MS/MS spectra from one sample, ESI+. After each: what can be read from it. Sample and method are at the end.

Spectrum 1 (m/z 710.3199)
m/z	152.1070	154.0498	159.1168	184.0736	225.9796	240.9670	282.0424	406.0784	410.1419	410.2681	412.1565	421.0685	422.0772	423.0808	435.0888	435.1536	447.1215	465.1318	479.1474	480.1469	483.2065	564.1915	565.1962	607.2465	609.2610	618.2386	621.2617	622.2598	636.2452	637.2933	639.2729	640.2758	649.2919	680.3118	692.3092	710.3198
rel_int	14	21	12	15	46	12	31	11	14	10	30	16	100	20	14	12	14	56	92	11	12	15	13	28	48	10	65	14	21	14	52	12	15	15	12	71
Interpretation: Losses from the precursor: H2O to 692.3092. Fragments with one fitting formula: 159.1168 C12H15+, 154.0498 C7H8NO3+, 152.1070 C9H14NO+. tR 8.0 min.

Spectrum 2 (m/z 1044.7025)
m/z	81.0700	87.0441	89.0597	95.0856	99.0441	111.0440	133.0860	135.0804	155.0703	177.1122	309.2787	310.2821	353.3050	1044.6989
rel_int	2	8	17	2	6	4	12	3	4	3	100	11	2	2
annotation	-	C4H7O2+	C4H9O2+	-	C5H7O2+	-	C6H13O3+	-	-	-	C20H37O2+	-	-	precursor
Interpretation: Ion formula probably C52H102NO19+. Confidence 0.56. tR 8.2 min.

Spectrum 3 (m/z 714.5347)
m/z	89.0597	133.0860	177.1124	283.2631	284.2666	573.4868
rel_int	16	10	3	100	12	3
annotation	C4H9O2+	C6H13O3+	-	C18H35O2+	-	-
Interpretation: Likely CCCCCCCCCCCCCCCC(=O)OCCOCCOCCOCCOCCOCCOCCOCCOCCOCCO or a close isomer (C36H72O12, [M+NH4]+). Class: Fatty Acyls. Confidence 0.73. tR 8.3 min.
Candidates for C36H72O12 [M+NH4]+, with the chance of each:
CCCCCCCCCCCCCCCC(=O)OCCOCCOCCOCCOCCOCCOCCOCCOCCOCCO: 0.73
none of these: 0.27

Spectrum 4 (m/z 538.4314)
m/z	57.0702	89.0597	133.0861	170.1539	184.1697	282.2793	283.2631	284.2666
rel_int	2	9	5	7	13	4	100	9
annotation	-	-	-	C10H20NO+	C11H22NO+	-	C18H35O2+	-
Interpretation: Tentatively CCCCCCCCCCCCCCCC(=O)OCCOCCOCCOCCOCCOCCO or a related isomer (C28H56O8, [M+NH4]+). Confidence 0.57. tR 8.4 min.
Candidates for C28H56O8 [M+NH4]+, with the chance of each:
CCCCCCCCCCCCCCCC(=O)OCCOCCOCCOCCOCCOCCO: 0.57
none of these: 0.43

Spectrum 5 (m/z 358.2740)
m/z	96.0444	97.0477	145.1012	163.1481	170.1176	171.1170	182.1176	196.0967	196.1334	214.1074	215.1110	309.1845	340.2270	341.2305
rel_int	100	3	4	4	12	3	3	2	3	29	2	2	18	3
annotation	C5H6NO+	-	-	-	C9H16NO2+ (loss of C14H20)	-	-	-	-	-	-	-	-	-
Interpretation: Ion formula probably C23H36NO2+. Another ion of the same compound would help confirm this. Confidence 0.53. tR 8.8 min.

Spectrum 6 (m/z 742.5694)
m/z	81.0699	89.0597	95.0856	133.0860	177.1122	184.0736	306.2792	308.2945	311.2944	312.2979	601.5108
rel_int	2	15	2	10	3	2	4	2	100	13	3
annotation	-	C4H9O2+	-	C6H13O3+	-	-	-	-	C20H39O2+	-	-
Interpretation: Tentatively CCCCCCCCCCCCCCCCCC(=O)OCCOCCOCCOCCOCCOCCOCCOCCOCCOCCO or a related isomer (C38H76O12, [M+NH4]+). Class: Fatty Acyls. Confidence 0.68. tR 8.9 min.
Candidates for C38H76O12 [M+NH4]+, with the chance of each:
CCCCCCCCCCCCCCCCCC(=O)OCCOCCOCCOCCOCCOCCOCCOCCOCCOCCO: 0.68
none of these: 0.32

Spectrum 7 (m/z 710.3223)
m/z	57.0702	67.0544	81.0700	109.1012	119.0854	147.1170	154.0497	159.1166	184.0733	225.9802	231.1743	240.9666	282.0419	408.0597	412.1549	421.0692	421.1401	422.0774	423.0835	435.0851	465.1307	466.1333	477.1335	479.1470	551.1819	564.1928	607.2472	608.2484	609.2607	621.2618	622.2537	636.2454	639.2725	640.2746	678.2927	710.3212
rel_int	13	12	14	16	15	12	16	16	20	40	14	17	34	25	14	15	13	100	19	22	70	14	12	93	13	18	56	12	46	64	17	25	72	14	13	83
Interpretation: Fragments with one fitting formula: 159.1166 C12H15+, 154.0497 C7H8NO3+, 147.1170 C11H15+, 119.0854 C9H11+, 109.1012 C8H13+, 81.0700 C6H9+, 67.0544 C5H7+, 57.0702 C4H9+. tR 9.1 min.

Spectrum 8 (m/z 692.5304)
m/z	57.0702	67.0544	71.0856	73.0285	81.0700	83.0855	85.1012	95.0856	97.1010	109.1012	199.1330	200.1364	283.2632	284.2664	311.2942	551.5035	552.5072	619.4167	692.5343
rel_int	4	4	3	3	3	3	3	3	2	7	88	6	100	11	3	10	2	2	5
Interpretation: Ranked ion formulas (unconfirmed): C37H74NO10+ 0.48. Fragments with one fitting formula: 109.1012 C8H13+. tR 9.4 min.

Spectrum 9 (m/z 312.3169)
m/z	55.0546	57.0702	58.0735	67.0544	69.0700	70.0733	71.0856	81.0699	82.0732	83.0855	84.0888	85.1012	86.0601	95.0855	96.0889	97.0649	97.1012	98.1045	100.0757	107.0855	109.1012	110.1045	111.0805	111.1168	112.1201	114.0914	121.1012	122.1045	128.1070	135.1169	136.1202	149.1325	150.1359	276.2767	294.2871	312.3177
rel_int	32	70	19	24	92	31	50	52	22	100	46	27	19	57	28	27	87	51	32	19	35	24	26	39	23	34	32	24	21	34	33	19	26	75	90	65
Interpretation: Fragments with one fitting formula: 111.1168 C8H15+, 111.0805 C7H11O+, 109.1012 C8H13+, 107.0855 C8H11+, 100.0757 C5H10NO+, 97.1012 C7H13+, 97.0649 C6H9O+, 95.0855 C7H11+, 86.0601 C4H8NO+, 85.1012 C6H13+, 83.0855 C6H11+, 81.0699 C6H9+, 71.0856 C5H11+, 69.0700 C5H9+, 67.0544 C5H7+, 57.0702 C4H9+, 55.0546 C4H7+. tR 8.6 min.

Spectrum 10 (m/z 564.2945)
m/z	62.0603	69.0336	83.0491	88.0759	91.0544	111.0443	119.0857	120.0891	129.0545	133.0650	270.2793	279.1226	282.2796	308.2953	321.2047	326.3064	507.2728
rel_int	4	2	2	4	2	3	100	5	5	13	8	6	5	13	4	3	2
annotation	-	-	-	-	-	-	C9H11+	-	C6H9O3+	C9H9O+	-	C15H19O5+	-	-	-	-	-
Interpretation: Ion formula probably C33H42NO7+. Confidence 0.60. tR 7.6 min.

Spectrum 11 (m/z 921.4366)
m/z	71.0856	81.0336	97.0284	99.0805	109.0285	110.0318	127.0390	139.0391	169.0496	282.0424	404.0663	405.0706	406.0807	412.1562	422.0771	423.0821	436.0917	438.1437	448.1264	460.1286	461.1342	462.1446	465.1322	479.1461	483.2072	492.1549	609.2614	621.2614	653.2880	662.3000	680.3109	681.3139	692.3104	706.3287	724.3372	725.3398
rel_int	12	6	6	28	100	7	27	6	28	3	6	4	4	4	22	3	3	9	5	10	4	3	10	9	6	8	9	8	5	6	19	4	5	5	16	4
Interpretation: Fragments with one fitting formula: 169.0496 C8H9O4+, 139.0391 C7H7O3+, 127.0390 C6H7O3+, 109.0285 C6H5O2+, 99.0805 C6H11O+, 97.0284 C5H5O2+, 81.0336 C5H5O+, 71.0856 C5H11+. tR 9.0 min.

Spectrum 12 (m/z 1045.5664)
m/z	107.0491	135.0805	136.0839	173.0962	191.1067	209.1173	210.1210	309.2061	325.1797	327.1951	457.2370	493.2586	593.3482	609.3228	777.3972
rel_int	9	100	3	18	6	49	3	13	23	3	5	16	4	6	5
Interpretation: Fragments with one fitting formula: 135.0805 C9H11O+, 107.0491 C7H7O+. tR 7.9 min.

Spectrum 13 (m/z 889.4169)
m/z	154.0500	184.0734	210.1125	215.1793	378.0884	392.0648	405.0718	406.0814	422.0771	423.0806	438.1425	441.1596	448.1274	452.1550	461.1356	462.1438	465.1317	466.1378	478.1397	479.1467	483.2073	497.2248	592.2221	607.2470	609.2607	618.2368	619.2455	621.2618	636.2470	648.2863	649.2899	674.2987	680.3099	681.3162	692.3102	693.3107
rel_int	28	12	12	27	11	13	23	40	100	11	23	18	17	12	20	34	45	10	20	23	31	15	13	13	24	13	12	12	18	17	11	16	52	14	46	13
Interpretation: Fragments with one fitting formula: 154.0500 C7H8NO3+. tR 9.0 min.

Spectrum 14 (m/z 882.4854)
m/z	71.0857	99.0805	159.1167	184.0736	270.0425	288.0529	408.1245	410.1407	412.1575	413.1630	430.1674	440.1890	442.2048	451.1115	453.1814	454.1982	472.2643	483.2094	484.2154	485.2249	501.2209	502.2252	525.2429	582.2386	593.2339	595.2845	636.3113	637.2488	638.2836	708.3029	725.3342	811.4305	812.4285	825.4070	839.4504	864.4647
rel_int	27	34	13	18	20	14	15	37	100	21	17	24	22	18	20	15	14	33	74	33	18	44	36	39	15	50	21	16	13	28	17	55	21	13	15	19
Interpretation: Fragments with one fitting formula: 159.1167 C12H15+, 99.0805 C6H11O+, 71.0857 C5H11+. tR 8.1 min.

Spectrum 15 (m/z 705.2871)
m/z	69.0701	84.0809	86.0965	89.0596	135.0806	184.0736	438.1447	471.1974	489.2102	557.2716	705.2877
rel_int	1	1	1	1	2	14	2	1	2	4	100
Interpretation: Fragments with one fitting formula: 135.0806 C9H11O+, 86.0965 C5H12N+, 84.0809 C5H10N+. tR 7.9 min.

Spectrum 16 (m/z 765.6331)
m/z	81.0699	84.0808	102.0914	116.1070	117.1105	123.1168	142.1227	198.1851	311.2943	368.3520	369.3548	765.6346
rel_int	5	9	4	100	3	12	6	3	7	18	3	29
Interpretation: Fragments with one fitting formula: 142.1227 C8H16NO+, 123.1168 C9H15+, 116.1070 C6H14NO+, 84.0808 C5H10N+, 81.0699 C6H9+. tR 8.2 min.

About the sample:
Instrument: Q Exactive
Sample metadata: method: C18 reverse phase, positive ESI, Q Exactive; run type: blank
Dataset: Chemical and Genetic Fungal Diversity
